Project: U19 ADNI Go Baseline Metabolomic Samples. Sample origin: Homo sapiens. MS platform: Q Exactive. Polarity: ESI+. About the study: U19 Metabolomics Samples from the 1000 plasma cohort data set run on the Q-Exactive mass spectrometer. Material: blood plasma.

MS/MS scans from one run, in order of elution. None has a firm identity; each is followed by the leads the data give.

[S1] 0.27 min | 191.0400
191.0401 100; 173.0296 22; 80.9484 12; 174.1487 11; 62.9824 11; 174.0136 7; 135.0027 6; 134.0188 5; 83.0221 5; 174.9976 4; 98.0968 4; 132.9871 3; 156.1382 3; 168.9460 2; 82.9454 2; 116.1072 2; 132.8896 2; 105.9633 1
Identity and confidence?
Precursor loses NH3 to 174.0136, H2O to 173.0296.

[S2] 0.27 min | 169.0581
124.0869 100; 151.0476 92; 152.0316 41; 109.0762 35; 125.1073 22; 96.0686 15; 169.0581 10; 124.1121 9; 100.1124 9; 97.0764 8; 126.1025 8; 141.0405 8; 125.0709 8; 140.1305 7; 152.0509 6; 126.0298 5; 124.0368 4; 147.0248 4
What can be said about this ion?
Precursor loses NH3 to 152.0316, H2O to 151.0476. Ion formula C5H10N2NaO3+; adduct and structure open.

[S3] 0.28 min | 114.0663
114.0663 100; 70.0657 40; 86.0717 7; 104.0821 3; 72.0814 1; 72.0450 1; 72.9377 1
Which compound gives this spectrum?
Precursor loses CO to 86.0717. Ion formula C4H8N3O+; adduct and structure open.

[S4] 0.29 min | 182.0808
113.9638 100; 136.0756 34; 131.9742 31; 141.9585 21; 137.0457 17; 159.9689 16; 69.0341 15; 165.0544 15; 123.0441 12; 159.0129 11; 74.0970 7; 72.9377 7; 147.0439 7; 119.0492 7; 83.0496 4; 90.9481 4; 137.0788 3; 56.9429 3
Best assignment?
Precursor loses NH3 to 165.0544, CH2O2 to 136.0756. Main product ions: 136.0756 C8H10NO+, 69.0341 C4H5O+. Ion formula C9H12NO3+; adduct and structure open. Some main peaks are unassigned, so the spectrum may be mixed.

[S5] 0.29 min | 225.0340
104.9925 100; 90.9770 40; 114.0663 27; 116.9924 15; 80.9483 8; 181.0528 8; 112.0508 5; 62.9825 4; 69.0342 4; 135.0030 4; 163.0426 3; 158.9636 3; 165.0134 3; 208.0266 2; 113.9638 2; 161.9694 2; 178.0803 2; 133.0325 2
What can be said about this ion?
Candidate ion formulas, none certain: C7H14O4PS+, score 0.19.

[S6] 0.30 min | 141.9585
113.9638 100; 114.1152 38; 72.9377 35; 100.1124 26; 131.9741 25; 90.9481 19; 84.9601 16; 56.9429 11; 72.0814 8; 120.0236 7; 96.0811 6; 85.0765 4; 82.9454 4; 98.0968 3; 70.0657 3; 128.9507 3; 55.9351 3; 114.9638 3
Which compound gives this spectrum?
Reads as inorganic or metal-containing ion.

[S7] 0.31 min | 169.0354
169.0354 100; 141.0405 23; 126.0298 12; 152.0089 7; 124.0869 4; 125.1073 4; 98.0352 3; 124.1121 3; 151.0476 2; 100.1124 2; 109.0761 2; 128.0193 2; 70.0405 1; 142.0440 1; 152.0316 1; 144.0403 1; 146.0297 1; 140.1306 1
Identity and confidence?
Precursor loses NH3 to 152.0089, CO to 141.0405, HNCO to 126.0298. Likely Uric acid, O=c1[nH]c(=O)c2[nH]c(O)nc2[nH]1 (C5H4N4O3, [M+H]+).
Chance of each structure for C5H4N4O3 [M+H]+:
- Uric acid, O=c1[nH]c(=O)c2[nH]c(O)nc2[nH]1: 0.83
- 2,4-dihydro-1H-pyrazolo[4,3-d]pyrimidine-3,5,7-trione, O=c1[nH]c(=O)c2[nH][nH]c(=O)c2[nH]1: 0.04
- other: 0.13

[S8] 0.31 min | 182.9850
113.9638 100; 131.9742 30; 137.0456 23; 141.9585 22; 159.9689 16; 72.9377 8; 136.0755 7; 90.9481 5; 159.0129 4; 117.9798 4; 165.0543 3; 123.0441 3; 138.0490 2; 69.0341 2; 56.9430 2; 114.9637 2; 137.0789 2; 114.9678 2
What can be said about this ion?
Reads as inorganic or metal-containing ion.

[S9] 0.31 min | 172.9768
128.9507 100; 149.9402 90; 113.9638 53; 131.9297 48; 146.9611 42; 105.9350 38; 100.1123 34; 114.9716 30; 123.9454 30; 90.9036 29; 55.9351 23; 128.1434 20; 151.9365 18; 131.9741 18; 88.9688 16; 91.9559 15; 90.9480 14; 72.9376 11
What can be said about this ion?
Reads as inorganic or metal-containing ion.

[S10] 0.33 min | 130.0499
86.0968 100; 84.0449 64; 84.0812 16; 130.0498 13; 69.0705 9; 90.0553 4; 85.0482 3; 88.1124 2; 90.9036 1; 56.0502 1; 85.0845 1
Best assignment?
Precursor loses CH2O2 to 84.0449. Ion formula C5H8NO3+; adduct and structure open. Some main peaks are unassigned, so the spectrum may be mixed.

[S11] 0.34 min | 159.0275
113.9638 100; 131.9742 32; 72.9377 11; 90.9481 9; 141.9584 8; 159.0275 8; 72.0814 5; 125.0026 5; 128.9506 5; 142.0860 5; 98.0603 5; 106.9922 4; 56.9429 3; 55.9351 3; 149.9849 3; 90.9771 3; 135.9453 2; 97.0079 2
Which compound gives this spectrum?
Reads as inorganic or metal-containing ion. This scan alone may not settle the call.

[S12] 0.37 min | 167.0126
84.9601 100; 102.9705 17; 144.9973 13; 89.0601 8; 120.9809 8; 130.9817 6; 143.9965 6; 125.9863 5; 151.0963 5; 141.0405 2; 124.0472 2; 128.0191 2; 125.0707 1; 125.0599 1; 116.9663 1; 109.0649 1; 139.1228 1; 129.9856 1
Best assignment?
Reads as inorganic or metal-containing ion.

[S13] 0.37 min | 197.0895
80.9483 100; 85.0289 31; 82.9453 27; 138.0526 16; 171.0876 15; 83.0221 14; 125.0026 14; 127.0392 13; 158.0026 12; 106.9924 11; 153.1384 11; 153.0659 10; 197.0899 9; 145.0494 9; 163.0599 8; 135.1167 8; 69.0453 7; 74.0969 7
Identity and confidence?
Ion formula C7H14N2NaO3+; adduct and structure open. This ion alone may not settle the call. Some main peaks are unassigned, so the spectrum may be mixed.

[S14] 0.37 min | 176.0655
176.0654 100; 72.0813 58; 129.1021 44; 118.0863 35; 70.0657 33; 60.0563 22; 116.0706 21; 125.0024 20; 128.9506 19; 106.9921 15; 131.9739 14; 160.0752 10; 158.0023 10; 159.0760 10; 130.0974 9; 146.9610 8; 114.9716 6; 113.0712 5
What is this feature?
Low-mass fragments fit 113.0712 C5H9N2O+.

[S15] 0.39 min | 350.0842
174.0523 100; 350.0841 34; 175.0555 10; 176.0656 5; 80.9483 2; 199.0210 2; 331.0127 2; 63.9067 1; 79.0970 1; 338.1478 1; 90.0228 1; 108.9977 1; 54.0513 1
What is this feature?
Precursor loses C6H8O6 to 174.0523. [M+Na]+ of C14H17NO8; probably Acetaminophen glucuronide, CC(=O)Nc1ccc(OC2OC(C(=O)O)C(O)C(O)C2O)cc1 or a near isomer.
Chance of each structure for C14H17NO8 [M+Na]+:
- Acetaminophen glucuronide, CC(=O)Nc1ccc(OC2OC(C(=O)O)C(O)C(O)C2O)cc1: 0.75
- CC(=O)Nc1ccccc1OC1OC(C(=O)O)C(O)C(O)C1O: 0.06
- other: 0.19
